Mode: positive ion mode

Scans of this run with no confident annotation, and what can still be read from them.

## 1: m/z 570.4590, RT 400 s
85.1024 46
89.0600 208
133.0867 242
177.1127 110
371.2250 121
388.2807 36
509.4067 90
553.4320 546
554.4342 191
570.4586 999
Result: Ion formula C29H64NO9+; adduct and structure open. This scan alone may not settle the call. Confidence 0.96.
Fragment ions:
  89.0600 C4H9O2+
  133.0867 C6H13O3+
  177.1127 C8H17O4+
  553.4320 C29H61O9+ (loss of NH3)
  570.4586 C29H64NO9+ precursor
Ranked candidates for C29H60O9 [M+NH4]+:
  CCCCCCCCCCCCCOCCOCCOCCOCCOCCOCCOCCOCCO (19%)
  something else (81%)

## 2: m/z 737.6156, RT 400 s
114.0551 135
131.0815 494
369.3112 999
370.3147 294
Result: Ion formula probably C42H81N4O6+. Confidence 0.87.
Fragment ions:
  114.0551 C5H8NO2+
  131.0815 C5H11N2O2+
  369.3112 C21H41N2O3+

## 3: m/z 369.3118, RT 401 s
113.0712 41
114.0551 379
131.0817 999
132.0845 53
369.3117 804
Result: Likely formula C21H40N2O3 ([M+H]+, ion C21H41N2O3+). Confidence 0.79.
Fragment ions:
  113.0712 C5H9N2O+
  114.0551 C5H8NO2+
  131.0817 C5H11N2O2+
  369.3117 C21H41N2O3+ precursor
Ranked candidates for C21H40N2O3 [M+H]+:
  CCCCCCCCCCCCCCCC(=O)NCCN1CCOC1=O (in silico) (19%)
  something else (81%)

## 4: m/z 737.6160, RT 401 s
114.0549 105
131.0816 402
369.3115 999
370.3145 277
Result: Ion formula probably C42H81N4O6+. Confidence 0.87.
Fragment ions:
  114.0549 C5H8NO2+
  131.0816 C5H11N2O2+
  369.3115 C21H41N2O3+

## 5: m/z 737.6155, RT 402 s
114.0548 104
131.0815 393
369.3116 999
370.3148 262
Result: Ion formula probably C42H81N4O6+. Confidence 0.87.
Fragment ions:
  114.0548 C5H8NO2+
  131.0815 C5H11N2O2+
  369.3116 C21H41N2O3+

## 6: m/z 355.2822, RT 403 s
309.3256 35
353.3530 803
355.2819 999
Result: Ion formula probably C21H39O4+. This scan alone may not settle the call.

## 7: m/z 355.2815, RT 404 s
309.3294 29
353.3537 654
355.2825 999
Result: Ion formula C19H40NaO4+; adduct and structure open. Another ion of the same compound would help confirm this.

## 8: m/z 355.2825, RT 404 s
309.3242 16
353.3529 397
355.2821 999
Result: Ion formula probably C21H39O4+. This scan alone may not settle the call.

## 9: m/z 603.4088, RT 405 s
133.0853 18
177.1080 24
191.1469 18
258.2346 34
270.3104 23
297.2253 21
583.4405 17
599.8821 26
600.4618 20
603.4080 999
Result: Ion formula C30H60NaO10+; adduct and structure open. Another ion of the same compound would help confirm this.

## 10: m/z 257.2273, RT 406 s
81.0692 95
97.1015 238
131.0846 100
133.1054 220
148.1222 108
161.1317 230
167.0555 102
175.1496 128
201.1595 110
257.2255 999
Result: Ion formula probably C19H29+. This scan alone may not settle the call.

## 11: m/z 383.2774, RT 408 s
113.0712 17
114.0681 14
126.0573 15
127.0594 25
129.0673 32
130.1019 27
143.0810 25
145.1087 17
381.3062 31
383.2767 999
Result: By mass alone: 143.0810 C6H11N2O2+, 113.0712 C5H9N2O+. No formula scored well. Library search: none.

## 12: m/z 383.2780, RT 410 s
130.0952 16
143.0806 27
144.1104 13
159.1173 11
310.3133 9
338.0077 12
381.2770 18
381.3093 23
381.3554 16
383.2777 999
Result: By mass alone: 143.0806 C6H11N2O2+. No formula scored well. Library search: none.

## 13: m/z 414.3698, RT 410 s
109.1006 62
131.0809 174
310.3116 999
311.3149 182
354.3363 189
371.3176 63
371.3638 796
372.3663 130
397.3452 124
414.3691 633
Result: Ion formula C23H48N3O3+; adduct and structure open. This scan alone may not settle the call.

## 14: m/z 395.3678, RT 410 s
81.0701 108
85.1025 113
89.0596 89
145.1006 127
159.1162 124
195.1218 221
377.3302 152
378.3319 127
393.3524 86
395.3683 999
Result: Ion formula C29H47+; adduct and structure open. This scan alone may not settle the call.

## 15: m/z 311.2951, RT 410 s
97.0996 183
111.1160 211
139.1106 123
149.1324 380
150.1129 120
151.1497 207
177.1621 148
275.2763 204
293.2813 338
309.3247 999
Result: Ion formula probably C20H39O2+.

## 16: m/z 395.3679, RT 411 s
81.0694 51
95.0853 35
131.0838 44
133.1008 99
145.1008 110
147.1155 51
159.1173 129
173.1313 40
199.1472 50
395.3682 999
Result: Ion formula probably C29H47+. Likely class: Steroids and steroid derivatives. Confidence 0.88.
Fragment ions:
  81.0694 C6H9+
  95.0853 C7H11+
  133.1008 C10H13+
  145.1008 C11H13+
  159.1173 C12H15+
  173.1313 C13H17+
  199.1472 C15H19+
  395.3682 C29H47+ precursor
Ranked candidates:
  Ikshusterol, CCC(CCC(C)C1CCC2C3C(O)C=C4CC(O)CCC4(C)C3CCC12C)C(C)C as [M+H-2H2O]+ (19%)
  Stigmast-4-ene-3,6-diol, CCC(CCC(C)C1CCC2C3CC(O)C4=CC(O)CCC4(C)C3CCC12C)C(C)C as [M+H-2H2O]+ (4%)
  CCC(CCC(C)C1CCC2C3C=CC4=CC=CCC4(C)C3CCC12C)C(C)C as [M+H]+ (4%)
  something else (73%)

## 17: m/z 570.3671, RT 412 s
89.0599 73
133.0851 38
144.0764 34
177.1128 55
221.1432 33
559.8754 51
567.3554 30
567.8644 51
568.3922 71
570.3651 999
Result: By mass alone: 144.0764 C5H10N3O2+, 89.0599 C4H9O2+. No formula scored well. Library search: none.

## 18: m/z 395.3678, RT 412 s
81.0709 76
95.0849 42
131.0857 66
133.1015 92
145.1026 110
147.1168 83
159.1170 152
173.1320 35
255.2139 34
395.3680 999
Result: Ion formula C29H47+; adduct and structure open. This scan alone may not settle the call.

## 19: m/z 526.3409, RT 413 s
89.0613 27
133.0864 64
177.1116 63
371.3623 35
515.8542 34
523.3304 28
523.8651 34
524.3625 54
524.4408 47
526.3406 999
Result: By mass alone: 133.0864 C6H13O3+. No formula scored well. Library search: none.

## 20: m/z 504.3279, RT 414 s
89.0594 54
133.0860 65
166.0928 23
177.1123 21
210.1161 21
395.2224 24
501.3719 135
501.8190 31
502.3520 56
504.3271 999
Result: By mass alone: 133.0860 C6H13O3+, 89.0594 C4H9O2+. No formula scored well. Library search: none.

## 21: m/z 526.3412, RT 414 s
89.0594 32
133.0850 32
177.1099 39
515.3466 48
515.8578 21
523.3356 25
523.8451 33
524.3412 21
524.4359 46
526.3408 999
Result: By mass alone: 89.0594 C4H9O2+. No formula scored well. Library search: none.

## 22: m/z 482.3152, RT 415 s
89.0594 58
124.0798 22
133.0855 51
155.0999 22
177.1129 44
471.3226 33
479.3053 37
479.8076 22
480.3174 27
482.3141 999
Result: By mass alone: 133.0855 C6H13O3+, 89.0594 C4H9O2+. No formula scored well. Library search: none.

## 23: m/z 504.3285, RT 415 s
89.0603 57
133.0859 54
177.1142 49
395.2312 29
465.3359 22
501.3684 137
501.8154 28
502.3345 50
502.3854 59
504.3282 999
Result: By mass alone: 133.0859 C6H13O3+, 89.0603 C4H9O2+. No formula scored well. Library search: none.

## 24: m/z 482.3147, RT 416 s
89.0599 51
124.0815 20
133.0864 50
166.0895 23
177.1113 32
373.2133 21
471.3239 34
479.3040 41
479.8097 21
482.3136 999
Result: By mass alone: 133.0864 C6H13O3+, 89.0599 C4H9O2+. No formula scored well. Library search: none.

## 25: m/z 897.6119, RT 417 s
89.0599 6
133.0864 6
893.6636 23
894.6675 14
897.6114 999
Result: Ion formula probably C44H90NaO16+. Another ion of the same compound would help confirm this.

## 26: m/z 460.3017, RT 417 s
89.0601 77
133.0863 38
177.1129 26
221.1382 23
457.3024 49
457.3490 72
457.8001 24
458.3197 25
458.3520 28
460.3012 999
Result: By mass alone: 133.0863 C6H13O3+, 89.0601 C4H9O2+. No formula scored well. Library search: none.

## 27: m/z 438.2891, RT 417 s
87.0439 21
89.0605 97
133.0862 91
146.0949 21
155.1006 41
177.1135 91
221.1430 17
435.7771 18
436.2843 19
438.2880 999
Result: By mass alone: 133.0862 C6H13O3+, 87.0439 C4H7O2+. No formula scored well. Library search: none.

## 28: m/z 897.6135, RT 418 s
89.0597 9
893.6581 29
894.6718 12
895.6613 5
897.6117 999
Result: Ion formula probably C44H90NaO16+. Another ion of the same compound would help confirm this.

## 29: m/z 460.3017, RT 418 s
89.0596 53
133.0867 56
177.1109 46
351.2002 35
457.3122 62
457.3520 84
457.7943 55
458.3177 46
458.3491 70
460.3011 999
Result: By mass alone: 89.0596 C4H9O2+. No formula scored well. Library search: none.

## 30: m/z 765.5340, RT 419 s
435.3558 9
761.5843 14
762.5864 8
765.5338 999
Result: Ion formula probably C38H78NaO13+. Another ion of the same compound would help confirm this.

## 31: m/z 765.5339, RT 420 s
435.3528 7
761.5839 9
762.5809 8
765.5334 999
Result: Ion formula probably C38H78NaO13+. Another ion of the same compound would help confirm this.

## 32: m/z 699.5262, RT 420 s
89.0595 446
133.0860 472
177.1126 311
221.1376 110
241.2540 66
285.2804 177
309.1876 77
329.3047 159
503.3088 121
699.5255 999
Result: Likely formula C36H74O12 ([M+H]+, ion C36H75O12+). This scan alone may not settle the call. Confidence 0.70.
Fragment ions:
  89.0595 C4H9O2+
  133.0860 C6H13O3+
  177.1126 C8H17O4+
  221.1376 C10H21O5+
  329.3047 C20H41O3+
  699.5255 C36H75O12+ precursor
Ranked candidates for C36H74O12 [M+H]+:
  CCCCCCCCCCCCCCOCCOCCOCCOCCOCCOCCOCCOCCOCCOCCOCCO (10%)
  CCCCCCCCCCCCOCCCCOCCOCCOCCOCCOCCOCCOCCOCCOCCOCCO (3%)
  something else (87%)

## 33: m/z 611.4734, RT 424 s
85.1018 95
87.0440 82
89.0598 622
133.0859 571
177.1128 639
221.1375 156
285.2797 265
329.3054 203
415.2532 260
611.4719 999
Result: Ion formula C32H67O10+; adduct and structure open. Likely class: Organooxygen compounds. Confidence 0.96.
Fragment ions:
  85.1018 C6H13+
  87.0440 C4H7O2+
  89.0598 C4H9O2+
  133.0859 C6H13O3+
  221.1375 C10H21O5+
  329.3054 C20H41O3+
  415.2532 C18H39O10+
  611.4719 C32H67O10+ precursor

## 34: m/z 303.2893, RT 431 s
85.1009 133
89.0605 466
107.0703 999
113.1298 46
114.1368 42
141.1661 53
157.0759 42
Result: Ion formula probably C18H39O3+. This scan alone may not settle the call. Confidence 0.77.
Fragment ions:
  85.1009 C6H13+
  107.0703 C4H11O3+
Ranked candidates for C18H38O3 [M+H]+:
  2-(2-tetradecoxyethoxy)ethanol, CCCCCCCCCCCCCCOCCOCCO (10%)
  2-methoxy-3-tetradecoxypropan-1-ol, CCCCCCCCCCCCCCOCC(CO)OC (6%)
  2-(2-tetradecan-4-yloxyethoxy)ethanol, CCCCCCCCCCC(CCC)OCCOCCO (5%)
  2-(2-tetradecan-7-yloxyethoxy)ethanol, CCCCCCCC(CCCCCC)OCCOCCO (3%)
  2-[2-(8-ethyldodecan-6-yloxy)ethoxy]ethanol, CCCCCC(CC(CC)CCCC)OCCOCCO (3%)
  something else (73%)
